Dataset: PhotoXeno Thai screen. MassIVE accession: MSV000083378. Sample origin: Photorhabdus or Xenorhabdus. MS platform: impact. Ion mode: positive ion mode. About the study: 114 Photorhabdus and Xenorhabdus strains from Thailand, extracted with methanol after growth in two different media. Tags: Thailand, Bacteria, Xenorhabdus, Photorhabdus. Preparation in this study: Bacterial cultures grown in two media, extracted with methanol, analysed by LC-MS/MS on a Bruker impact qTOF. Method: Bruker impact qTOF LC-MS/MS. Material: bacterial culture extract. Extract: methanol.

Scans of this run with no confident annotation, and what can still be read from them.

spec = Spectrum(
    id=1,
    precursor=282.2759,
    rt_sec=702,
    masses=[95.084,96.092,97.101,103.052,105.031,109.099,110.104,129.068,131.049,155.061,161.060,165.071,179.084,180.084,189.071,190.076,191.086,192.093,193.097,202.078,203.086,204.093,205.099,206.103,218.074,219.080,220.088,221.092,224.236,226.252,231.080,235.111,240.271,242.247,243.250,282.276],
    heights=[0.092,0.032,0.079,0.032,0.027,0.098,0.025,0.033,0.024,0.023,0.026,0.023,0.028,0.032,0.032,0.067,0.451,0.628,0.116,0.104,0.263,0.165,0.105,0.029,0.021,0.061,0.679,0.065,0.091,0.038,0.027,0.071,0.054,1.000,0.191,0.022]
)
Best ion formula, uncertain: C18H36NO+. A better scan would help confirm this. Much of the strong signal is not assigned to this ion.

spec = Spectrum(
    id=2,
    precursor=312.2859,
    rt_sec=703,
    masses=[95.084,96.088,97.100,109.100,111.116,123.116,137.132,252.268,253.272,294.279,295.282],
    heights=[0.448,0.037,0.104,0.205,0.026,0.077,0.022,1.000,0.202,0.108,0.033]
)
Best ion formula, uncertain: C19H38NO2+. A better scan would help confirm this.
Peak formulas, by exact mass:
m/z 95.084 C7H11+
m/z 97.100 C7H13+
m/z 109.100 C8H13+
m/z 123.116 C9H15+
m/z 252.268 C17H34N+ (C2H4O2 lost)
m/z 294.279 C19H36NO+ (H2O lost)

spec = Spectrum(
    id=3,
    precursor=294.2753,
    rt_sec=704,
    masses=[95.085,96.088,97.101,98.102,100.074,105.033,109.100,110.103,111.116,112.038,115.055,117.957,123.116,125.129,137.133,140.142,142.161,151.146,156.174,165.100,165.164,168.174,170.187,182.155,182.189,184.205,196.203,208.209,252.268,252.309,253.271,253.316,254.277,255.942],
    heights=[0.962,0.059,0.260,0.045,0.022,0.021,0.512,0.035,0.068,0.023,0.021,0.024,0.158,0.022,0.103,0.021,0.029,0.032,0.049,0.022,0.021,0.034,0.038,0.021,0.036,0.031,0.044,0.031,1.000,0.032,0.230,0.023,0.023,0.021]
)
Ranked ion formulas (unconfirmed): C19H36NO+ (79% of fragment height). If right, neutral C19H35NO, [M+H]+. If C19H36NO+: fragments: 252.268 C17H34N+, 196.203 C13H26N+, 156.174 C10H22N+, 137.133 C10H17+, 123.116 C9H15+, 111.116 C8H15+, 109.100 C8H13+, 97.101 C7H13+, 95.085 C7H11+. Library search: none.

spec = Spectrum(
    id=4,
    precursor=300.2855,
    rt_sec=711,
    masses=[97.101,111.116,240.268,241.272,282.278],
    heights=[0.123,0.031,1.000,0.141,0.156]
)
Best ion formula, uncertain: C18H38NO2+. A better scan would help confirm this.
Peak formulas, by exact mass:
m/z 97.101 C7H13+
m/z 240.268 C16H34N+ (C2H4O2 lost)
m/z 282.278 C18H36NO+ (H2O lost)

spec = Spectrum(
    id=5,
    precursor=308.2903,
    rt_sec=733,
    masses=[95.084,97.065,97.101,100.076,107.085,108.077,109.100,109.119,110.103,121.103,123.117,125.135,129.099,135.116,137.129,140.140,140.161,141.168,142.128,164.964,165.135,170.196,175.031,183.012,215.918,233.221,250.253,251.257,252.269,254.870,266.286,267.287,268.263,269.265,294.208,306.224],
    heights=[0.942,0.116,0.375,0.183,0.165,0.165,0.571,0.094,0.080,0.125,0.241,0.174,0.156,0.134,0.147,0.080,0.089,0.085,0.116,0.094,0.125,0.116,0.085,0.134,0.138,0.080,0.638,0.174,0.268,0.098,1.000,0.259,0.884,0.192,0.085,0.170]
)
Best ion formula, uncertain: C20H38NO+. This ion alone may not settle the call.
Peak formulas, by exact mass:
m/z 95.084 C7H11+
m/z 97.065 C6H9O+
m/z 97.101 C7H13+
m/z 100.076 C5H10NO+
m/z 107.085 C8H11+
m/z 109.100 C8H13+
m/z 123.117 C9H15+
m/z 135.116 C10H15+
m/z 250.253 C17H32N+ (C3H6O lost)
m/z 252.269 C17H34N+ (C3H4O lost)
m/z 266.286 C18H36N+ (C2H2O lost)
m/z 268.263 C17H34NO+ (C3H4 lost)

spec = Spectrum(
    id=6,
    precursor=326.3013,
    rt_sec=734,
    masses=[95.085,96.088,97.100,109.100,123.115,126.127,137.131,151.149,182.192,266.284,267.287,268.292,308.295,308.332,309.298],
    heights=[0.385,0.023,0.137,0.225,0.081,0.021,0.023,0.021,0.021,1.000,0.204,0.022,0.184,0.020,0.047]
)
Best ion formula, uncertain: C20H40NO2+.
Peak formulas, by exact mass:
m/z 95.085 C7H11+
m/z 97.100 C7H13+
m/z 109.100 C8H13+
m/z 123.115 C9H15+
m/z 266.284 C18H36N+ (C2H4O2 lost)
m/z 308.295 C20H38NO+ (H2O lost)

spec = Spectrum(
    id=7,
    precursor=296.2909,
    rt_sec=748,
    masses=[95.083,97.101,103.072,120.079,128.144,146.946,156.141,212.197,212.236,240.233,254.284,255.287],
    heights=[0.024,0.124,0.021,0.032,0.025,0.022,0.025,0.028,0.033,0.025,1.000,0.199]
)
Fragments with one fitting formula: 97.101 C7H13+. Ranked ion formulas (unconfirmed): C19H38NO+ (66% of fragment height). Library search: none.

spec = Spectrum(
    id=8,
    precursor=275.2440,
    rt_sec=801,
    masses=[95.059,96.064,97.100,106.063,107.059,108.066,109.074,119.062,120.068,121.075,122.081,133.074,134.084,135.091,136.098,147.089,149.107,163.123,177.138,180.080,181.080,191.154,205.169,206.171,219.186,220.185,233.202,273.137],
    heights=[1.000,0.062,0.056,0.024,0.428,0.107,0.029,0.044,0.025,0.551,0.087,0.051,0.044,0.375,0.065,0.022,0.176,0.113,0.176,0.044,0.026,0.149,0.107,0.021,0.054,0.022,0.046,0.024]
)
Fragments with one fitting formula: 97.100 C7H13+. Ranked ion formulas (unconfirmed): C18H31N2+ (94% of fragment height). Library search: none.

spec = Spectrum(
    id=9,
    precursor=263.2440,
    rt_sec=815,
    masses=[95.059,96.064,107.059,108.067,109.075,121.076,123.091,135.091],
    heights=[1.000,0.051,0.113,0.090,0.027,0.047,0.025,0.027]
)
Best ion formula, uncertain: C17H31N2+. A better scan would help confirm this.
Peak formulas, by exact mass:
m/z 95.059 C5H7N2+
m/z 107.059 C6H7N2+
m/z 121.076 C7H9N2+

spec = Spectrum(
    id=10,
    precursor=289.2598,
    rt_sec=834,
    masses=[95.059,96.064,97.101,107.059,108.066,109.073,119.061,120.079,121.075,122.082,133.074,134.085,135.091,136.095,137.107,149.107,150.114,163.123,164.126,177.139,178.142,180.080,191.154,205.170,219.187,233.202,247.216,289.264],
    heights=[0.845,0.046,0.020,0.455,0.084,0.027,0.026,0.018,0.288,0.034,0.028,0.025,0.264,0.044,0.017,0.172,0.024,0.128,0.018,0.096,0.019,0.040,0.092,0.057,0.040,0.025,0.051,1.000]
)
Ranked ion formulas (unconfirmed): C19H33N2+ (88% of fragment height). If right, neutral C19H32N2, [M+H]+. If C19H33N2+: fragments: 247.216 C16H27N2+, 219.187 C14H23N2+, 205.170 C13H21N2+, 191.154 C12H19N2+, 177.139 C11H17N2+, 163.123 C10H15N2+, 149.107 C9H13N2+, 135.091 C8H11N2+, 121.075 C7H9N2+, 107.059 C6H7N2+, 95.059 C5H7N2+. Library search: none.

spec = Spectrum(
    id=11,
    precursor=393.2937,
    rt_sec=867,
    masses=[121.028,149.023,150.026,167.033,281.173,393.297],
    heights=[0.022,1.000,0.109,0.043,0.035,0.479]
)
Likely formula C22H42O4 ([M+Na]+, ion C22H42NaO4+).

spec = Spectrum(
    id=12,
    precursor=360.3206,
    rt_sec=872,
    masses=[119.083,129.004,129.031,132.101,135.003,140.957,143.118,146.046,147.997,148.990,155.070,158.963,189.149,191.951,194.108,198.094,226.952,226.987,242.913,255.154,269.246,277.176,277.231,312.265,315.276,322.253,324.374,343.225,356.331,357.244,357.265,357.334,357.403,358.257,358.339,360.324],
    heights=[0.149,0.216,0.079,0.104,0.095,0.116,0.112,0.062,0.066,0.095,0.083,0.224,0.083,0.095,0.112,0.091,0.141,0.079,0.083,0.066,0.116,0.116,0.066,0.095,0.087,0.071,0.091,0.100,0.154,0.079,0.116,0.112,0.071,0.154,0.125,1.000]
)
Best ion formula, uncertain: C22H43NNaO+. This ion alone may not settle the call. Much of the strong signal is not assigned to this ion.

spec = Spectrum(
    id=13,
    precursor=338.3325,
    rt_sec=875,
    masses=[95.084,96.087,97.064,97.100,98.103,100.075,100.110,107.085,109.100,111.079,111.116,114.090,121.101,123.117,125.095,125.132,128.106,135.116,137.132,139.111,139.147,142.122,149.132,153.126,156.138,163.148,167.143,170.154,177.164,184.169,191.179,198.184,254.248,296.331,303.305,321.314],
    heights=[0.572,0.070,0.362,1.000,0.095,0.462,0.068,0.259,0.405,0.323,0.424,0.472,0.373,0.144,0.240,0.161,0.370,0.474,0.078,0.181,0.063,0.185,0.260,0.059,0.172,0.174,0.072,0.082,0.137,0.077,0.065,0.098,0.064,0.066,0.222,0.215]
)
Fragments with one fitting formula: 125.132 C9H17+, 123.117 C9H15+, 111.116 C8H15+, 100.110 C6H14N+, 97.100 C7H13+. No formula scored well. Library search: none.

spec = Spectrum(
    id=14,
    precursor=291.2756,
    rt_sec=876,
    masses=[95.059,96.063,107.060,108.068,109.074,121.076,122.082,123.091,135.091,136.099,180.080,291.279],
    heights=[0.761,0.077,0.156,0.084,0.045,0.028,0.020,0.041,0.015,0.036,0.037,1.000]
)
Ranked ion formulas (unconfirmed): C19H35N2+ (81% of fragment height). If right, neutral C19H34N2, [M+H]+. If C19H35N2+: peaks explained: 123.091 C7H11N2+, 109.074 C6H9N2+, 107.060 C6H7N2+, 95.059 C5H7N2+. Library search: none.

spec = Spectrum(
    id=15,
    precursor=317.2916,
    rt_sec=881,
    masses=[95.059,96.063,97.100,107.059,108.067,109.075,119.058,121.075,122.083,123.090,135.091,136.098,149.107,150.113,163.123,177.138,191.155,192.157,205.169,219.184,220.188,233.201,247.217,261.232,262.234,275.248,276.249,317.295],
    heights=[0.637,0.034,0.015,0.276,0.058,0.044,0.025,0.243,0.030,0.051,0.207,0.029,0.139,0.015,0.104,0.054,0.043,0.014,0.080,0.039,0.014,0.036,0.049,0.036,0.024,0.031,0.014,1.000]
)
Best ion formula, uncertain: C21H37N2+.
Peak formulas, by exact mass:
m/z 95.059 C5H7N2+
m/z 107.059 C6H7N2+
m/z 109.075 C6H9N2+
m/z 121.075 C7H9N2+
m/z 123.090 C7H11N2+
m/z 135.091 C8H11N2+
m/z 149.107 C9H13N2+
m/z 163.123 C10H15N2+
m/z 177.138 C11H17N2+
m/z 191.155 C12H19N2+
m/z 205.169 C13H21N2+
m/z 219.184 C14H23N2+ (C7H14 lost)
m/z 233.201 C15H25N2+ (C6H12 lost)
m/z 247.217 C16H27N2+ (C5H10 lost)
m/z 261.232 C17H29N2+ (C4H8 lost)
m/z 275.248 C18H31N2+ (C3H6 lost)
m/z 317.295 precursor
